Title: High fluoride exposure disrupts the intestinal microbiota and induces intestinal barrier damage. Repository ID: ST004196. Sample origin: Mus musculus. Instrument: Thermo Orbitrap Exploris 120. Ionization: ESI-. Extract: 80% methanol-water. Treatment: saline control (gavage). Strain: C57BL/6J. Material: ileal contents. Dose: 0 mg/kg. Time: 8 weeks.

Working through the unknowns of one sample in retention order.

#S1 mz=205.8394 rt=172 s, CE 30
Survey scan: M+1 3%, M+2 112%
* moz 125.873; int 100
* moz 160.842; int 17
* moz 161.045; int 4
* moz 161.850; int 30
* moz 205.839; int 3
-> Likely inorganic or metal-containing ion. Confidence 0.80.

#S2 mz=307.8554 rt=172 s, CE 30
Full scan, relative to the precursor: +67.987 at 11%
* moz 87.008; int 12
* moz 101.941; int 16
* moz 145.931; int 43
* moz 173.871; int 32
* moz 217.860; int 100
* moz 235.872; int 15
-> Likely inorganic or metal-containing ion. Confidence 0.80.

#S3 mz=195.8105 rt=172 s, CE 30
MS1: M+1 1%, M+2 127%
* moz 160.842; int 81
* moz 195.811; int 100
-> Likely inorganic or metal-containing ion. This scan alone may not settle the call. Confidence 0.74.

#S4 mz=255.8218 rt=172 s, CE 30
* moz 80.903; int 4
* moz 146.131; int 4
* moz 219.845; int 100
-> Likely inorganic or metal-containing ion. This scan alone may not settle the call. Confidence 0.78.

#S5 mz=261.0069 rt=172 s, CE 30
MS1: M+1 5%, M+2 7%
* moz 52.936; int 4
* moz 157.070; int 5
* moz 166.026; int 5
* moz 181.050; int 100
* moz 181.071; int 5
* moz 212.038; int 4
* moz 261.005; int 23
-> Likely formula C9H10O7S ([M-H]-, ion C9H9O7S-). Confidence 0.76.
Annotated peaks: 261.005 = C9H9O7S- (precursor); 181.050 = C9H9O4- (loss of SO3)
Chance of each structure for C9H10O7S [M-H]-: (2-acetyl-4-hydroxy-5-methoxyphenyl) hydrogen sulfate, COc1cc(OS(=O)(=O)O)c(C(C)=O)cc1O, p=0.20; COc1c(OS(=O)(=O)O)ccc(C(C)=O)c1O (in silico), p=0.04; not listed, p=0.76

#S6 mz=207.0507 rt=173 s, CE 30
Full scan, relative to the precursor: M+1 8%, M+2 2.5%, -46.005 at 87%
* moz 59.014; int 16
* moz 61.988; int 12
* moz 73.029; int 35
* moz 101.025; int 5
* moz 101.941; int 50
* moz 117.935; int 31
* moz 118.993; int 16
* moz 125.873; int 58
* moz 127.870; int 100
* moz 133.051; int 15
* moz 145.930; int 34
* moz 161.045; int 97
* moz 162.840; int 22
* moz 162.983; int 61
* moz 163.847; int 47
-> Composition C7H11O7-; not identified further. Much of the strong signal is not assigned to this ion.

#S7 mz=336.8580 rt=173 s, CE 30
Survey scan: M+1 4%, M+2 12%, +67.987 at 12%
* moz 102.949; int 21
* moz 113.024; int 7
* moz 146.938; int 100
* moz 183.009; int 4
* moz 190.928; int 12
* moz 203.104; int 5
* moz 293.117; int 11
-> Likely inorganic or metal-containing ion. Confidence 0.80.

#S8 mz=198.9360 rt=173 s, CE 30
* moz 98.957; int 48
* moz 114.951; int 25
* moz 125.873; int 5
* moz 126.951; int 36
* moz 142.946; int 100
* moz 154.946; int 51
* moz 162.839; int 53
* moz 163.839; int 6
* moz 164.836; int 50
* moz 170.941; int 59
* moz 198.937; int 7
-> Likely inorganic or metal-containing ion. Confidence 0.80.

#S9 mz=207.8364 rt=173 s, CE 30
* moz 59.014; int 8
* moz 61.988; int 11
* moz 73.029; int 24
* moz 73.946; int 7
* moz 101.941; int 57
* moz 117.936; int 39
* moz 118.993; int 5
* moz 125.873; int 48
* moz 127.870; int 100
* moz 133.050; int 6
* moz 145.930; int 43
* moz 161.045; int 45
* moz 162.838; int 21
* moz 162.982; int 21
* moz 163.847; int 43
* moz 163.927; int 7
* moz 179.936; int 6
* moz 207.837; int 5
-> Likely inorganic or metal-containing ion. Confidence 0.80. The spectrum may be mixed.

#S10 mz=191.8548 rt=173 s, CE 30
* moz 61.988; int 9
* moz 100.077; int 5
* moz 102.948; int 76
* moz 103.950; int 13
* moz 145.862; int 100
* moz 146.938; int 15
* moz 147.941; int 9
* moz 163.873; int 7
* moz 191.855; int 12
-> Likely inorganic or metal-containing ion. Confidence 0.80.

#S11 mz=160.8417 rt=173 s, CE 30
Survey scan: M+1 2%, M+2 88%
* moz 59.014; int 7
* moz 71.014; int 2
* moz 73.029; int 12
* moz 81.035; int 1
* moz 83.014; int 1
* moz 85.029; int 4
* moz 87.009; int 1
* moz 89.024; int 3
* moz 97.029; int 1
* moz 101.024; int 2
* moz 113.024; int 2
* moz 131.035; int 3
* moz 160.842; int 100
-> Not annotated.

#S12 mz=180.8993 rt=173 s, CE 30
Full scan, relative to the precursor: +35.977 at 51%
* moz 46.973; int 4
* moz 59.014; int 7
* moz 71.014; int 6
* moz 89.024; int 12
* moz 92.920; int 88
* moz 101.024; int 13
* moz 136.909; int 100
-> Likely inorganic or metal-containing ion. Confidence 0.80.

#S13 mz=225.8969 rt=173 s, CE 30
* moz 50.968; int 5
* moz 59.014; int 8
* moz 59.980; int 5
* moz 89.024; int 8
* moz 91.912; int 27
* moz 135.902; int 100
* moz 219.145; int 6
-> Likely inorganic or metal-containing ion. Confidence 0.80.

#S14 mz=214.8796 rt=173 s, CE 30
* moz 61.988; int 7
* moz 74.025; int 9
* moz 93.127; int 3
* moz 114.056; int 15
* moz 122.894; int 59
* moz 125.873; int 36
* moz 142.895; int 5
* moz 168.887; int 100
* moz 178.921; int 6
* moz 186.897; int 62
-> Likely inorganic or metal-containing ion. Confidence 0.80.

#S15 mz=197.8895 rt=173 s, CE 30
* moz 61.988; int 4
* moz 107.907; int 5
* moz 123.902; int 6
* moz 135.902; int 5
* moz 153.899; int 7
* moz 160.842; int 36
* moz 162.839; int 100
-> Likely inorganic or metal-containing ion. Confidence 0.80. The spectrum may be mixed.

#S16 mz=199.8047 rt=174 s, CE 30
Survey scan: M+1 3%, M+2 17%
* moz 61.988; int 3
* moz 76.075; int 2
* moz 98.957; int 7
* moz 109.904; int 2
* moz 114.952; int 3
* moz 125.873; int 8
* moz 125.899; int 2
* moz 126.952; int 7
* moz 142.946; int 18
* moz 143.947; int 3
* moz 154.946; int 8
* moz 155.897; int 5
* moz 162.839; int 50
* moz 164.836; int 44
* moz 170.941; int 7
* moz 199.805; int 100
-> Likely inorganic or metal-containing ion. Confidence 0.80.

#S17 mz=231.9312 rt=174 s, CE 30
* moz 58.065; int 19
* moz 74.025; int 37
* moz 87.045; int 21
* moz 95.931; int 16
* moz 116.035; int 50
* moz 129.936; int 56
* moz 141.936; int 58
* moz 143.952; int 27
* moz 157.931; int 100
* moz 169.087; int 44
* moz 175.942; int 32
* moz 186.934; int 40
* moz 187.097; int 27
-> Likely inorganic or metal-containing ion. Confidence 0.80.

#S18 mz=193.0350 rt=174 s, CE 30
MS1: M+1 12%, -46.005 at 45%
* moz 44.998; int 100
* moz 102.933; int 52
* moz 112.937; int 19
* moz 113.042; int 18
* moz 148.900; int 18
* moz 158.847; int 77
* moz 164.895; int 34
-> Composition C6H9O7-; not identified further. Much of the strong signal is not assigned to this ion.

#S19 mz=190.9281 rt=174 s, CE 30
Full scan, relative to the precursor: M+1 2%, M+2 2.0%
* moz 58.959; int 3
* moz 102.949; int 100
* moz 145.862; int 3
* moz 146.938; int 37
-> Likely inorganic or metal-containing ion. Confidence 0.80.

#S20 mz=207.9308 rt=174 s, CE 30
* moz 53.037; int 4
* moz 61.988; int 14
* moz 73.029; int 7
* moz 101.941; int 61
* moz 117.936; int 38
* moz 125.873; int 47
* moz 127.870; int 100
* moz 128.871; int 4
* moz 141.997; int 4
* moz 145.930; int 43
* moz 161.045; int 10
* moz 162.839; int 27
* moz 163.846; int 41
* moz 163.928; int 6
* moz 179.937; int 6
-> Likely inorganic or metal-containing ion. Confidence 0.80. The spectrum may be mixed.

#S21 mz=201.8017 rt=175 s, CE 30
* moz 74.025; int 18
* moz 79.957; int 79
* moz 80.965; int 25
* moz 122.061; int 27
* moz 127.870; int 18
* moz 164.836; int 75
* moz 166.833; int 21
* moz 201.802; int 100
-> Likely inorganic or metal-containing ion. Confidence 0.80. The spectrum may be mixed.

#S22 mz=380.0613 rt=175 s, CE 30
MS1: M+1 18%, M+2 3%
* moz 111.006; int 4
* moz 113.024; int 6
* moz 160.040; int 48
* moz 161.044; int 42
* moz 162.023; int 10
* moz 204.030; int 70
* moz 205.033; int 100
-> Composition C16H14NO10-; not identified further. This scan alone may not settle the call. Much of the strong signal is not assigned to this ion.

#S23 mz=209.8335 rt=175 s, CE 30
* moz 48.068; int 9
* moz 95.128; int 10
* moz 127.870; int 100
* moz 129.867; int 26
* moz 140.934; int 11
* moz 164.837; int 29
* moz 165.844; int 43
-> Likely inorganic or metal-containing ion. Confidence 0.80.

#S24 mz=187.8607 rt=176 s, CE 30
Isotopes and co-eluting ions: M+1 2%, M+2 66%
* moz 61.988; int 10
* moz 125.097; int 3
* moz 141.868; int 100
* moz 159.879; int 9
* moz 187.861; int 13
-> Likely inorganic or metal-containing ion. Confidence 0.80.

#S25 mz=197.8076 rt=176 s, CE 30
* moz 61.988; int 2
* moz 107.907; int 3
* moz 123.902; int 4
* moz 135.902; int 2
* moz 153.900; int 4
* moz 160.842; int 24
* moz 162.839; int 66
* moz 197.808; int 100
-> Likely inorganic or metal-containing ion. This scan alone may not settle the call. Confidence 0.78.
